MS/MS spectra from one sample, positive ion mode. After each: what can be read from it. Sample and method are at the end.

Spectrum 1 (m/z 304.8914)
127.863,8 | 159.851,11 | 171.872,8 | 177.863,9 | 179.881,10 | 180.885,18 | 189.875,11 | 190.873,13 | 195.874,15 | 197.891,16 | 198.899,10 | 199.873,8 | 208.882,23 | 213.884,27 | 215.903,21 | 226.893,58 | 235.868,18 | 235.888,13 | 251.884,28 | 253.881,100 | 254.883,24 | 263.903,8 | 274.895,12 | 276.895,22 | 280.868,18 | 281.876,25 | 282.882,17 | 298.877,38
Likely inorganic or metal-containing ion. (p = 0.80). Retention time: 630 s.

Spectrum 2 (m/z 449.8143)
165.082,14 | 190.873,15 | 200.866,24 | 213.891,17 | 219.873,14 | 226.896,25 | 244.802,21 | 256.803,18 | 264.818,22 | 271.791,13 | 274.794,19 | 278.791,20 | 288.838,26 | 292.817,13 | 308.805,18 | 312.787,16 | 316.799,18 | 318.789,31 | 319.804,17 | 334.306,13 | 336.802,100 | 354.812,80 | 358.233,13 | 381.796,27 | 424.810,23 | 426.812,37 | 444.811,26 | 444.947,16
Likely inorganic or metal-containing ion. (p = 0.65). Retention time: 634 s.

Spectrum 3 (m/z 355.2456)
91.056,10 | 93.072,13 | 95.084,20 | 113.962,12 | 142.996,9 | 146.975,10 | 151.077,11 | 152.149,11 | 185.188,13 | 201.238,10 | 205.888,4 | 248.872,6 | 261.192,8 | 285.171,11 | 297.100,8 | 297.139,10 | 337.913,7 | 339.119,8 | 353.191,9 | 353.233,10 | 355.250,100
Low-mass fragments fit 142.996 C5H3O5+, 95.084 C7H11+. Formula: undetermined. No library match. Retention time: 692 s.

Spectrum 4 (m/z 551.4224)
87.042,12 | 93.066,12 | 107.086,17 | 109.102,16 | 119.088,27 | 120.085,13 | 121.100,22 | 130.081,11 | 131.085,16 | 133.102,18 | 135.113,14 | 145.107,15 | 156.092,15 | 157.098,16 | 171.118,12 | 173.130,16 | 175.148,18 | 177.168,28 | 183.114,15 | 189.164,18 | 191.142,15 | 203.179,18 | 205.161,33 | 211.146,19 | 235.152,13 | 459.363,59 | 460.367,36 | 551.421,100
Low-mass fragments fit 145.107 C5H13N4O+, 131.085 C10H11+, 107.086 C8H11+. Formula: undetermined. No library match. Retention time: 712 s.

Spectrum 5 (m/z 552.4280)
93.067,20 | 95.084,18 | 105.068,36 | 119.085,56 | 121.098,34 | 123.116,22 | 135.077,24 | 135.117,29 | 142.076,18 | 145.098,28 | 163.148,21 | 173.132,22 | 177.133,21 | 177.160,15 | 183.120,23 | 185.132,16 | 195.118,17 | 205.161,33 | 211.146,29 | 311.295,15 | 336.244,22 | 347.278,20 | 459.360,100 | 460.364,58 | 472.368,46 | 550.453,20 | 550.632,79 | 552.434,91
Low-mass fragments fit 173.132 C13H17+, 163.148 C12H19+, 135.117 C10H15+, 123.116 C9H15+, 119.085 C9H11+, 95.084 C7H11+. Formula: undetermined. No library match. Retention time: 715 s.

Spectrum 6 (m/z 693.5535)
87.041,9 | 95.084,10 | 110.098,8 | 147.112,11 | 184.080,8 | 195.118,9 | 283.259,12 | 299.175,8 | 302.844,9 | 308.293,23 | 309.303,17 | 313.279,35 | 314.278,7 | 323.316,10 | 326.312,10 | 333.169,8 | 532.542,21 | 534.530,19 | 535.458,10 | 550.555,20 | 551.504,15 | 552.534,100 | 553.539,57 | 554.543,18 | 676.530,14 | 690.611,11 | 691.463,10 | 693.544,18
Tentative composition C37H78N2O7P+. (p = 0.58). Retention time: 725 s.
Peaks: 693.544 C37H78N2O7P+ precursor | 552.534 C35H70NO3+ | 550.555 C36H72NO2+ | 535.458 C29H64N2O4P+ | 532.542 C36H70NO+ | 308.293 C20H38NO+ | 147.112 C6H15N2O2+ | 95.084 C7H11+

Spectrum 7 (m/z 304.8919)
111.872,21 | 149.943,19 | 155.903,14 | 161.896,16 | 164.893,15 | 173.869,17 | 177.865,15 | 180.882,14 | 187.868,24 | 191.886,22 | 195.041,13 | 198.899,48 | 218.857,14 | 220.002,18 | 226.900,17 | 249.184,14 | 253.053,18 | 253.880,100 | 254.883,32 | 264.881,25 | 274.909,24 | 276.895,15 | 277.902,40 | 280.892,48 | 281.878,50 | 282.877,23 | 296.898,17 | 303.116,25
Likely inorganic or metal-containing ion. (p = 0.65). Retention time: 778 s.

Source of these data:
Organism: Homo sapiens
Mass spectrometer: maXis
Study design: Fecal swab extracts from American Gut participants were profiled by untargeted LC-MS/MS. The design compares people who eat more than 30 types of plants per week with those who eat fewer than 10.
Material: feces (swab extract)
Extract: 90% ethanol-water
Title: AMG Veg 500 09222016
Accession: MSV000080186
